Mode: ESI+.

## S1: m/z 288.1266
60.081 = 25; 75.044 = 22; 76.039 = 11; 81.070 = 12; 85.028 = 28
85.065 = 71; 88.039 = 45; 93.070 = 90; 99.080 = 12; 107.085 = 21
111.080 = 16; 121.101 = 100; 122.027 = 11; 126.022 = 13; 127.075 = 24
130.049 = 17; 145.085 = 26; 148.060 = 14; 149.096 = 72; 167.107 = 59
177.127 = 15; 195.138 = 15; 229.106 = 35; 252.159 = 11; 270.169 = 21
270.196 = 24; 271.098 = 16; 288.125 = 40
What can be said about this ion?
Ranked ion formulas (unconfirmed): C13H22NO4S+ 0.64. The first would be C13H21NO4S as [M+H]+. If C13H22NO4S+: fragment formulas: 271.098 C13H19O4S+, 195.138 C12H19O2+, 177.127 C12H17O+, 167.107 C10H15O2+, 149.096 C10H13O+, 148.060 C5H10NO4+, 145.085 C7H13O3+, 130.049 C5H8NO3+, 127.075 C7H11O2+, 126.022 C2H8NO3S+, 122.027 C3H8NO2S+, 121.101 C9H13+, 111.080 C7H11O+, 107.085 C8H11+, 99.080 C6H11O+, 93.070 C7H9+, 88.039 C3H6NO2+, 85.065 C5H9O+, 85.028 C4H5O2+, 81.070 C6H9+, 76.039 C2H6NO2+, 75.044 C3H7O2+, 60.081 C3H10N+. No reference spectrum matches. Observed at 8.9 min.

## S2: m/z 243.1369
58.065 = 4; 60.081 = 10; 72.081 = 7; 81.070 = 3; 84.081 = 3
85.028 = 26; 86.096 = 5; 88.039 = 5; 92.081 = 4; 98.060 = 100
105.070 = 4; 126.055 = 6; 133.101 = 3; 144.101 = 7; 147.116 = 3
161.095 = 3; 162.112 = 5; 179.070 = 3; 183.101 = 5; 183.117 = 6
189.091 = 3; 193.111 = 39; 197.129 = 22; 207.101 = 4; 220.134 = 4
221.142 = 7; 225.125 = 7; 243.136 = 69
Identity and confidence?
Low-mass fragments fit 86.096 C5H12N+, 85.028 C4H5O2+, 72.081 C4H10N+, 60.081 C3H10N+. Formula: undetermined. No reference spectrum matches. Observed at 8.9 min.

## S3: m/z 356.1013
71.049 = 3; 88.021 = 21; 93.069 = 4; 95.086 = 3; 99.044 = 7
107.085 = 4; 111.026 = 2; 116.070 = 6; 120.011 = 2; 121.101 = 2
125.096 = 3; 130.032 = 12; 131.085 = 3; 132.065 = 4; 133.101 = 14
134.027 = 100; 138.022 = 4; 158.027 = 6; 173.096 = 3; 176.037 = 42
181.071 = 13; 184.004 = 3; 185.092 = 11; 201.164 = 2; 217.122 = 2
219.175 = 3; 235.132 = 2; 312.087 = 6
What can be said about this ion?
Mass differences fit C6H12O6 to 176.037. Low-mass fragments fit 133.101 C10H13+, 116.070 C5H10NO2+, 99.044 C5H7O2+. Formula: undetermined. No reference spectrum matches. Observed at 8.9 min.

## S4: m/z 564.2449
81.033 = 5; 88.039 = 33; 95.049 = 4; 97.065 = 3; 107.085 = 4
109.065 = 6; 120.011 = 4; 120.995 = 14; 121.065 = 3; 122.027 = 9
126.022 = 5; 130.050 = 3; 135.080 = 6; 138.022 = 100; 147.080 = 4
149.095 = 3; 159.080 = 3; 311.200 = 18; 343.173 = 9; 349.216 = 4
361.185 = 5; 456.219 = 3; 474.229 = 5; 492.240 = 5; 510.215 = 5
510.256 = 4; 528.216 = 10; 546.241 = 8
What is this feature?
Low-mass fragments fit 135.080 C9H11O+, 109.065 C7H9O+, 88.039 C3H6NO2+. Formula: undetermined. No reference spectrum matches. Observed at 8.9 min.

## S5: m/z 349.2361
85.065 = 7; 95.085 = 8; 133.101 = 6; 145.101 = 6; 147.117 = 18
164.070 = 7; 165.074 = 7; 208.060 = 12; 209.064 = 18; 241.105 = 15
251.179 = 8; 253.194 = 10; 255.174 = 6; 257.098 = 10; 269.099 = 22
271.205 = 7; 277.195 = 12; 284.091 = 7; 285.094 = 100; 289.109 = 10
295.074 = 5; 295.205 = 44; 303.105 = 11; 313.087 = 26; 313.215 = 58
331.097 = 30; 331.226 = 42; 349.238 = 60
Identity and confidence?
Composition C21H33O4+; not identified further. Observed at 9.0 min.

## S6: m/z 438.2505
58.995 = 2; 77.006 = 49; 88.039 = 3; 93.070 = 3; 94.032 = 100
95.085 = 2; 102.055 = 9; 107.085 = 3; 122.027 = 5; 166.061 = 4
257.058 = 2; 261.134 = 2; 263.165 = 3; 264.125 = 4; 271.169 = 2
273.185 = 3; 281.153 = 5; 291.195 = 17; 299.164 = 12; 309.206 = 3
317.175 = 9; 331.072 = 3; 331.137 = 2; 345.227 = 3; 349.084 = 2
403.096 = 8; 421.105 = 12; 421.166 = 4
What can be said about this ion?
Low-mass fragments fit 102.055 C4H8NO2+. Ranked ion formulas (unconfirmed): C20H40NO7S+ 0.10. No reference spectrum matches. Observed at 9.0 min.

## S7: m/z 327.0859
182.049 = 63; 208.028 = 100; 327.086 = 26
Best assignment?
Tentative composition C11H15N6O4S+. Observed at 8.9 min.
Structure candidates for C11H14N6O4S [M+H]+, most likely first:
- 0.22 CSc1nc(NC(=O)NC(C(=O)O)C(C)O)c2[nH]cnc2n1
- 0.78 none of these
Fragment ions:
- 327.086 precursor
- 208.028 C7H6N5OS+ loss of C4H9NO3
- 182.049 C6H8N5S+ loss of C5H7NO4

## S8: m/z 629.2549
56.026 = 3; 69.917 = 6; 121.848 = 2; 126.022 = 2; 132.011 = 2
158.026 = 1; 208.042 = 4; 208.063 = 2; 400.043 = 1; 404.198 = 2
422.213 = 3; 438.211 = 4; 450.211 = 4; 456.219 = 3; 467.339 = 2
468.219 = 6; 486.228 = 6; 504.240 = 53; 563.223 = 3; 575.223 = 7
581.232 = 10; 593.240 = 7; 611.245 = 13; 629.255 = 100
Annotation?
Mass differences fit H2O to 611.245, 3 H2O to 575.223. Formula: undetermined. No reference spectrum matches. Observed at 9.0 min.

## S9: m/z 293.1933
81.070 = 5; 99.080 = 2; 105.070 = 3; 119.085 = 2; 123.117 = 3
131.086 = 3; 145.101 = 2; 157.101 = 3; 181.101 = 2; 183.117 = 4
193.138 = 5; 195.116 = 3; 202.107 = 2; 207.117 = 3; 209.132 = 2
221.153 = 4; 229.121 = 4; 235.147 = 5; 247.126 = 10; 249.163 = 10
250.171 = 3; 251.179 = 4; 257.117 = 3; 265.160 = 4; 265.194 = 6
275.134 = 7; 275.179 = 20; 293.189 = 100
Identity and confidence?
Low-mass fragments fit 145.101 C11H13+, 131.086 C10H11+, 123.117 C9H15+, 119.085 C9H11+, 105.070 C8H9+, 99.080 C6H11O+, 81.070 C6H9+. Formula: undetermined. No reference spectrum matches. Observed at 8.9 min.

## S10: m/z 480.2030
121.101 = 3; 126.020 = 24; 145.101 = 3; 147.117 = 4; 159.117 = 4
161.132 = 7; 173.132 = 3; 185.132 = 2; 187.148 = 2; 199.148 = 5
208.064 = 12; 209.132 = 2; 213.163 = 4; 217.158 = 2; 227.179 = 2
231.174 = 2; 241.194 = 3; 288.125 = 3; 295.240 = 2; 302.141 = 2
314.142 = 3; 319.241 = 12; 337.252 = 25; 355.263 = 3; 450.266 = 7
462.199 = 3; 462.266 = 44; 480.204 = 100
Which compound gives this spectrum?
Low-mass fragments fit 173.132 C13H17+, 161.132 C12H17+, 159.117 C12H15+, 147.117 C11H15+, 145.101 C11H13+, 121.101 C9H13+. Formula: undetermined. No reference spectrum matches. Observed at 8.9 min.

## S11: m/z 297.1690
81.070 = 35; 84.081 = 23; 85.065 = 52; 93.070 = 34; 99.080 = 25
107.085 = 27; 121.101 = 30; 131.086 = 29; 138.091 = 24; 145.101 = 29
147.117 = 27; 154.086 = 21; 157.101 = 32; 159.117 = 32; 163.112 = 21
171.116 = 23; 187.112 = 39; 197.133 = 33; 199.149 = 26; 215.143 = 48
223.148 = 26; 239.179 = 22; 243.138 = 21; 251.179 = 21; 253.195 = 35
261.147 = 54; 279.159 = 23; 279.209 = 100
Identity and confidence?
Mass differences fit H2O to 279.159, 2 H2O to 261.147, 3 H2O to 243.138. Low-mass fragments fit 163.112 C11H15O+, 159.117 C12H15+, 147.117 C11H15+, 145.101 C11H13+, 138.091 C8H12NO+, 131.086 C10H11+, 121.101 C9H13+, 107.085 C8H11+, 99.080 C6H11O+, 93.070 C7H9+, 85.065 C5H9O+, 84.081 C5H10N+, 81.070 C6H9+. Formula: undetermined. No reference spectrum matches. Observed at 8.9 min.

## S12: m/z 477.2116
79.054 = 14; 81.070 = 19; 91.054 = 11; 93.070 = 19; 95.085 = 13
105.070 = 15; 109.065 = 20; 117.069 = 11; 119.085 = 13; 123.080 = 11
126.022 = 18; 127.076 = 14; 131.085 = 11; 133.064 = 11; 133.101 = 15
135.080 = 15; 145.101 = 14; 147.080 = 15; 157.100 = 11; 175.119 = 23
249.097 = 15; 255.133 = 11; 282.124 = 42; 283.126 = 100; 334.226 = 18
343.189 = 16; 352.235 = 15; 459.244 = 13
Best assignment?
Low-mass fragments fit 145.101 C11H13+, 135.080 C9H11O+, 133.101 C10H13+, 131.085 C10H11+, 127.076 C7H11O2+, 123.080 C8H11O+, 119.085 C9H11+, 117.069 C9H9+, 109.065 C7H9O+, 105.070 C8H9+, 95.085 C7H11+, 93.070 C7H9+, 91.054 C7H7+, 81.070 C6H9+, 79.054 C6H7+. Formula: undetermined. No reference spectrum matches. Observed at 9.0 min.

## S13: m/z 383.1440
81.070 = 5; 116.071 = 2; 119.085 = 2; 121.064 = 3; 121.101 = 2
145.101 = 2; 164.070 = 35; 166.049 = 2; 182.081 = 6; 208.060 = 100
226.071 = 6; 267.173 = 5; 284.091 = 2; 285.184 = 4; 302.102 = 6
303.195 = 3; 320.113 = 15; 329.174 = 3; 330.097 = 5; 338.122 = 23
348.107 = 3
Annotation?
Tentative composition C17H23N2O8+. Observed at 8.9 min.
Fragment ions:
- 338.122 C16H20NO7+ loss of CH3NO
- 330.097 C17H16NO6+ loss of 2 H2O + NH3
- 320.113 C16H18NO6+ loss of CH5NO2
- 302.102 C16H16NO5+ loss of CH7NO3
- 226.071 C10H12NO5+ loss of C7H11NO3
- 208.060 C10H10NO4+ loss of C7H13NO4
- 182.081 C9H12NO3+
- 164.070 C9H10NO2+
- 81.070 C6H9+

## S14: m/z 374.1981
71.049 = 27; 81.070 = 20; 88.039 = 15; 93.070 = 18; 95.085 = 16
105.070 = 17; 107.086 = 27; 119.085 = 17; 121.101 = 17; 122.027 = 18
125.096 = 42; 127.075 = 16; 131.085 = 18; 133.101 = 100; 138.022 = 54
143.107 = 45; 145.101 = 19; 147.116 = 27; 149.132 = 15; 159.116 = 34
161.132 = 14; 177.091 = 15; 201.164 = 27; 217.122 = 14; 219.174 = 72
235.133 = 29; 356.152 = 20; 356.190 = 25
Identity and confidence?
Ranked ion formulas (unconfirmed): C18H32NO5S+ 0.87. The first would be C18H31NO5S as [M+H]+. If C18H32NO5S+: peaks explained: 235.133 C14H19O3+, 219.174 C15H23O+, 201.164 C15H21+, 177.091 C11H13O2+, 161.132 C12H17+, 159.116 C12H15+, 149.132 C11H17+, 147.116 C11H15+, 145.101 C11H13+, 143.107 C8H15O2+, 138.022 C3H8NO3S+, 133.101 C10H13+, 131.085 C10H11+, 127.075 C7H11O2+, 125.096 C8H13O+, 122.027 C3H8NO2S+, 121.101 C9H13+, 119.085 C9H11+, 107.086 C8H11+, 105.070 C8H9+, 95.085 C7H11+, 93.070 C7H9+, 88.039 C3H6NO2+, 81.070 C6H9+, 71.049 C4H7O+. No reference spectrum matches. Observed at 8.9 min.

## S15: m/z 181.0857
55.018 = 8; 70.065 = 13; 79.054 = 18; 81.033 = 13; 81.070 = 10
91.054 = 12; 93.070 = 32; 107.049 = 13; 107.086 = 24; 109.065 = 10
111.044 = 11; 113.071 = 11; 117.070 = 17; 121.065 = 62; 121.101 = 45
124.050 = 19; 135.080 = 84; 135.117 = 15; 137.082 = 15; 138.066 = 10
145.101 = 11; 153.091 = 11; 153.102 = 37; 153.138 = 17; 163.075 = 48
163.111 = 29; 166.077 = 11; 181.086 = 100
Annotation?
Mass differences fit H2O to 163.075, CH2O2 to 135.080, C2H4O2 to 121.065, C2H2O3 to 107.086. Low-mass fragments fit 153.091 C9H13O2+, 138.066 C6H8N3O+, 135.080 C9H11O+, 124.050 C5H6N3O+, 121.101 C9H13+, 121.065 C8H9O+, 117.070 C9H9+, 113.071 C5H9N2O+, 111.044 C6H7O2+, 109.065 C7H9O+, 107.086 C8H11+, 107.049 C7H7O+, 93.070 C7H9+, 91.054 C7H7+, 81.070 C6H9+, 81.033 C5H5O+, 79.054 C6H7+, 70.065 C4H8N+, 55.018 C3H3O+. Formula: undetermined. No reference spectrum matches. Observed at 8.8 min.

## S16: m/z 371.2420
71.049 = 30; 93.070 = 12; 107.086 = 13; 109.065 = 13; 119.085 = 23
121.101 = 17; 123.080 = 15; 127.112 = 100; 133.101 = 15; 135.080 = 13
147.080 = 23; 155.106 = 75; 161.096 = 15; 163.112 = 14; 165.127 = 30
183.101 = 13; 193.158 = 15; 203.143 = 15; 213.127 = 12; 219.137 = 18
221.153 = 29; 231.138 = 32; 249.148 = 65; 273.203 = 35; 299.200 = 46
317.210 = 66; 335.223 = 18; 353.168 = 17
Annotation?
Mass differences fit 3 H2O to 317.210. Low-mass fragments fit 165.127 C11H17O+, 163.112 C11H15O+, 155.106 C9H15O2+, 135.080 C9H11O+, 133.101 C10H13+, 127.112 C8H15O+, 123.080 C8H11O+, 121.101 C9H13+, 119.085 C9H11+, 109.065 C7H9O+, 107.086 C8H11+, 93.070 C7H9+, 71.049 C4H7O+. Formula: undetermined. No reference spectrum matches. Observed at 8.9 min.

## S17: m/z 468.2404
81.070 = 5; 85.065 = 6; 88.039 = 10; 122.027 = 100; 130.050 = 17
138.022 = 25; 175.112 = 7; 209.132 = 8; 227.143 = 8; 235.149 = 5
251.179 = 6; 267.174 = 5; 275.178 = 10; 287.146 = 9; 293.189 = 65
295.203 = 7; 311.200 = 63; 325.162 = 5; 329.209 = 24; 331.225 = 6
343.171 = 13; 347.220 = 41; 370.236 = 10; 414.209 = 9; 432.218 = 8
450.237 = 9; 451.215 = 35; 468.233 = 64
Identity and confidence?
Mass differences fit NH3 to 451.215. Low-mass fragments fit 130.050 C5H8NO3+, 88.039 C3H6NO2+, 85.065 C5H9O+, 81.070 C6H9+. Formula: undetermined. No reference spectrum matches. Observed at 8.9 min.

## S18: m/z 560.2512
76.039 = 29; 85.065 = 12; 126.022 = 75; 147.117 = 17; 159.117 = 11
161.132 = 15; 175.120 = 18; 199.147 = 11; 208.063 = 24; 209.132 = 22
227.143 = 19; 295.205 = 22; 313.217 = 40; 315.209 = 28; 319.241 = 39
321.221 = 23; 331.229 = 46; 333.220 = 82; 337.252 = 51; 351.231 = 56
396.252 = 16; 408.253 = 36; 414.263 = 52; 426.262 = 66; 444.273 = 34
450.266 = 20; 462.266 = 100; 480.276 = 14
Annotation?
Tentative composition C26H42NO10S+. Another ion of the same compound would help confirm this. Observed at 9.0 min.
Fragment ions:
- 414.263 C25H36NO4+ loss of CH6O6S
- 396.252 C25H34NO3+ loss of CH8O7S
- 351.231 C24H31O2+
- 337.252 C24H33O+
- 333.220 C24H29O+
- 331.229 C18H35O3S+
- 321.221 C23H29O+
- 319.241 C24H31+
- 313.217 C21H29O2+
- 295.205 C21H27O+
- 227.143 C16H19O+
- 209.132 C16H17+
- 208.063 C7H14NO4S+
- 199.147 C15H19+
- 161.132 C12H17+
- 159.117 C12H15+
- 147.117 C11H15+
- 126.022 C2H8NO3S+
- 85.065 C5H9O+
- 76.039 C2H6NO2+

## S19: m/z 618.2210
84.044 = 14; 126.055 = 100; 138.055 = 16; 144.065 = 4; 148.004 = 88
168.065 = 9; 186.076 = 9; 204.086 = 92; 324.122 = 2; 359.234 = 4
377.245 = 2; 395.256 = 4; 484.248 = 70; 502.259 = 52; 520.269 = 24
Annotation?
Tentative composition C28H36N5O9S+. Observed at 8.9 min.
Structure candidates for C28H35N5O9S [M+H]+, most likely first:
- 0.16 CC(=O)NC1C(O)C(O)C(CO)OC1n1cc(CN(C(C(=O)O)C(C)C)S(=O)(=O)c2ccc(-c3ccccc3)cc2)nn1
- 0.84 none of these
Fragment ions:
- 484.248 C26H36N4O3S+•
- 359.234 C21H31N2O3+
- 204.086 C8H14NO5+
- 186.076 C8H12NO4+
- 168.065 C8H10NO3+
- 144.065 C6H10NO3+
- 138.055 C7H8NO2+
- 126.055 C6H8NO2+
- 84.044 C4H6NO+

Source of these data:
Source: Homo sapiens
Method: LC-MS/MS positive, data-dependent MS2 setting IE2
Material: meconium
Study: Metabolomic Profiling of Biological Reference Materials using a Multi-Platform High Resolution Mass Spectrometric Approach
